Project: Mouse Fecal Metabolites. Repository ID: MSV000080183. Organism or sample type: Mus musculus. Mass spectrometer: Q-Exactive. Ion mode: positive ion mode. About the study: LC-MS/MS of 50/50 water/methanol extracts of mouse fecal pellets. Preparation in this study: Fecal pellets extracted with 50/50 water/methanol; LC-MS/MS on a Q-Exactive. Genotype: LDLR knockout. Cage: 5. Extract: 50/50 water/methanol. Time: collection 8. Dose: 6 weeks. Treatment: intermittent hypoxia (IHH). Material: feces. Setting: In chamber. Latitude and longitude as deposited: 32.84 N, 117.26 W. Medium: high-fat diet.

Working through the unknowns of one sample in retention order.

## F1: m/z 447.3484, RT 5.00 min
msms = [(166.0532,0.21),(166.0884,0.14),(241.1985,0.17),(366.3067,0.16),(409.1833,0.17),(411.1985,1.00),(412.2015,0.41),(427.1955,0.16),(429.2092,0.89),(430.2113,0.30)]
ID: Ion formula probably C28H47O4+. A better scan would help confirm this. Much of the strong signal is not assigned to this ion.

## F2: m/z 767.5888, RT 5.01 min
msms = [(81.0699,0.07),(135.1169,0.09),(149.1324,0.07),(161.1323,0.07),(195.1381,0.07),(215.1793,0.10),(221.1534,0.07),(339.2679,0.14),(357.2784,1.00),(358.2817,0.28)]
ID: Low-mass fragments fit 161.1323 C12H17+, 149.1324 C11H17+, 135.1169 C10H15+, 81.0699 C6H9+. No confident formula. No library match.

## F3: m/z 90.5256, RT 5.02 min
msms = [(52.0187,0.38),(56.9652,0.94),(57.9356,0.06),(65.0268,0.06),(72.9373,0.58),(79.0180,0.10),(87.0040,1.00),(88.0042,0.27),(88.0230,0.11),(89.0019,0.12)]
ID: No confident formula. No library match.
